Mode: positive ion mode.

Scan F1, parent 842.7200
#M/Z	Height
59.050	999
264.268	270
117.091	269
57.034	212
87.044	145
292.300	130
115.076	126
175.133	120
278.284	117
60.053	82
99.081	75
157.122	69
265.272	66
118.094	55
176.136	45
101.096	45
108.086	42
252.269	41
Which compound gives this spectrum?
Best ion formula, uncertain: C51H97NNaO6+. Another ion of the same compound would help confirm this. Retention 6.3 min.

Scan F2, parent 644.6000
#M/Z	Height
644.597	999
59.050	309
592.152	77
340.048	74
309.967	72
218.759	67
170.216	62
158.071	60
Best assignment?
A weak lead: Cer 40:1;O2, C40H79NO3, [M+Na]+. Another ion of the same compound would help confirm this. Retention 6.7 min.

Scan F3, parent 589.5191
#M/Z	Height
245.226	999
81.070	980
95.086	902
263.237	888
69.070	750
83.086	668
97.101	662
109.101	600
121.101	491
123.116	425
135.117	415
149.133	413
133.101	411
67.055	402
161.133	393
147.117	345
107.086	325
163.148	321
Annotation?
Best ion formula, uncertain: C38H69O4+. Retention 6.4 min.

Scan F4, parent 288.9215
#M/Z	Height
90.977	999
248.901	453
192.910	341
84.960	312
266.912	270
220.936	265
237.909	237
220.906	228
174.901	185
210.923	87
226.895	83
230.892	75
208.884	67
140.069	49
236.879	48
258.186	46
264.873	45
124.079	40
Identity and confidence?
Likely inorganic or metal-containing ion. Retention 9.0 min.

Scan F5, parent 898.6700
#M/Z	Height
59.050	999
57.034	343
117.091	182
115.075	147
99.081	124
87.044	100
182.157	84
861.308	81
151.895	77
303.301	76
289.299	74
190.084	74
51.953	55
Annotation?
Small ions: 87.044 C4H7O2+, 59.050 C3H7O+, 57.034 C3H5O+. Retention 7.0 min.

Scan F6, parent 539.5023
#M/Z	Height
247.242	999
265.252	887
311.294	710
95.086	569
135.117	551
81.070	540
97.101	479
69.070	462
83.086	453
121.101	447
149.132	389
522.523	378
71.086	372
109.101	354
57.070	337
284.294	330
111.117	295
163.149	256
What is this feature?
Best ion formula, uncertain: C34H67O4+. Likely class: Fatty Acyls. Retention 7.3 min.

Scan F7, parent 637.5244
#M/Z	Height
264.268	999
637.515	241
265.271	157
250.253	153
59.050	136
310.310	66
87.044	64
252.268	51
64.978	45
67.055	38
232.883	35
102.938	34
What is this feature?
Tentative formulas, best first: C34H74N2O6P+, score 0.11. Small ions: 87.044 C4H7O2+, 59.050 C3H7O+. Retention 6.6 min.

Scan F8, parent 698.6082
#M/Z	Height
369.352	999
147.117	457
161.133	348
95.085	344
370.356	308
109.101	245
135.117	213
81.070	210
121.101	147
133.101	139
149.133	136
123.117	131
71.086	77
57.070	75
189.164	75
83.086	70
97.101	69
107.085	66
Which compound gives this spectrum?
Fragment formulas: 369.352 C27H45+, 161.133 C12H17+, 147.117 C11H15+, 95.085 C7H11+. Likely formula C45H76O4 ([M+NH4]+, ion C45H80NO4+). Retention 6.7 min.

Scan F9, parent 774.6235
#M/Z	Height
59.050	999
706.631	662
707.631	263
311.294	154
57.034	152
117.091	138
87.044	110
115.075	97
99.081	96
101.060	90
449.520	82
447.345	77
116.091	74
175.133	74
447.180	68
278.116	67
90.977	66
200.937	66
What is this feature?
Small ions: 87.044 C4H7O2+, 59.050 C3H7O+, 57.034 C3H5O+. Retention 6.9 min.

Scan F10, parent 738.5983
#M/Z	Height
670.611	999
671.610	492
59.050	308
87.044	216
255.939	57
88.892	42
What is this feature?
Small ions: 87.044 C4H7O2+, 59.050 C3H7O+. Retention 6.9 min.

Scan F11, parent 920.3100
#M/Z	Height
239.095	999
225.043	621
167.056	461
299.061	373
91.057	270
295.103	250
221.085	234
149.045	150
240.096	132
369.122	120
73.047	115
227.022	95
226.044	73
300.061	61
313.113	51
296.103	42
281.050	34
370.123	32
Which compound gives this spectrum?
Likely siloxane background ion. Retention 7.1 min.

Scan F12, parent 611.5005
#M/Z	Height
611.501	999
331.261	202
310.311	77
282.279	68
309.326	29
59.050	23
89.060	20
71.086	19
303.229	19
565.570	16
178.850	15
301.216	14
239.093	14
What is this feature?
Likely formula C38H68O4 ([M+Na]+, ion C38H68NaO4+). Likely class: Fatty Acyls. Another ion of the same compound would help confirm this. Retention 6.4 min.

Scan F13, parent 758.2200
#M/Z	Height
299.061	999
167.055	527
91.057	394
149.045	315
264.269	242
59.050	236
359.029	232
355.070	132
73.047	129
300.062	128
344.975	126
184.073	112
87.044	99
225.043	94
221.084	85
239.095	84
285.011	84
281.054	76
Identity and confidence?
Likely siloxane background ion. Retention 7.4 min.

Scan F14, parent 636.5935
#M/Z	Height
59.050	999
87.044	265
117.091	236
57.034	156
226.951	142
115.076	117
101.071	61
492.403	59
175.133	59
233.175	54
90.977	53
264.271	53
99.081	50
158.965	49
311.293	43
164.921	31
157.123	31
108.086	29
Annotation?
Tentative formulas, best first: C40H78NO4+, score 0.80. If C40H78NO4+: fragments: 175.133 C9H19O3+, 117.091 C6H13O2+, 115.076 C6H11O2+, 87.044 C4H7O2+, 59.050 C3H7O+, 57.034 C3H5O+. Retention 7.5 min.

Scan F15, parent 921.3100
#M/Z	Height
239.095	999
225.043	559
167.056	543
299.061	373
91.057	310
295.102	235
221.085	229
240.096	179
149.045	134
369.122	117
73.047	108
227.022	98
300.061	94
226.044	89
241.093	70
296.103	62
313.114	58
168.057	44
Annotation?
Likely siloxane background ion. Retention 6.2 min.

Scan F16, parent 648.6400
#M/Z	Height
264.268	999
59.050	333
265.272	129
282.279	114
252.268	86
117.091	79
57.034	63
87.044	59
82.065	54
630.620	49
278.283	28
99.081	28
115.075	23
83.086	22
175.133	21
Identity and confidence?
Small ions: 87.044 C4H7O2+, 59.050 C3H7O+, 57.034 C3H5O+. Retention 6.5 min.

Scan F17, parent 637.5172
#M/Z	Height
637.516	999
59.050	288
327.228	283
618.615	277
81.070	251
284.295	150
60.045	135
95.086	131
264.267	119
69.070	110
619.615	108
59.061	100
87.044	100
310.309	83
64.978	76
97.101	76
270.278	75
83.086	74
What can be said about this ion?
Small ions: 81.070 C6H9+, 60.045 C2H6NO+, 59.050 C3H7O+. Retention 6.8 min.

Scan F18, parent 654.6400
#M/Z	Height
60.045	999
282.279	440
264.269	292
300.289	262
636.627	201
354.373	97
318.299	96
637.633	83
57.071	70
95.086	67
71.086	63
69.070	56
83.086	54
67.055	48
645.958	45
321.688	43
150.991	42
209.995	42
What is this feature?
Main product ions: 636.627 C41H82NO3+, 354.373 C23H48NO+, 300.289 C18H38NO2+, 282.279 C18H36NO+, 264.269 C18H34N+, 60.045 C2H6NO+. A weak lead: Cer 41:0;O3, C41H83NO4, [M+H]+. Retention 7.0 min.

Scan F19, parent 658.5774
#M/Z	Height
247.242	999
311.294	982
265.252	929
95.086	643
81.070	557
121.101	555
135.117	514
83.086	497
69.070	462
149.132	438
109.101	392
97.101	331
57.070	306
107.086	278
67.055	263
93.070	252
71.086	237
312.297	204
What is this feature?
Tentative formulas, best first: C42H76NO4+, score 0.65. If right, neutral C42H72O4, [M+NH4]+. If C42H76NO4+: fragment formulas: 311.294 C20H39O2+, 265.252 C18H33O+, 247.242 C18H31+, 121.101 C9H13+, 95.086 C7H11+, 81.070 C6H9+. Retention 6.7 min.

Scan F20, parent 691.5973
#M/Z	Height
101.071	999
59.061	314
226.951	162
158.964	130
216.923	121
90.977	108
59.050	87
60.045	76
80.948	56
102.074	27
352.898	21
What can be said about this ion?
Small ions: 101.071 C4H9N2O+, 59.061 C2H7N2+, 59.050 C3H7O+. Retention 7.7 min.

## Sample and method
Source: Homo sapiens
Mass spectrometer: Q Exactive
Study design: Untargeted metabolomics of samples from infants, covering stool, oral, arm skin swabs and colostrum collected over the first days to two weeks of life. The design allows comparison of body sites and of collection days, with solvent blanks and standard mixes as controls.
Sample: material: feces; time: day 5; extract: ethanol-water (9:1); method: C18 reverse phase, positive ESI, Q Exactive
Keywords: SEED, untargeted metabolomics, fecal
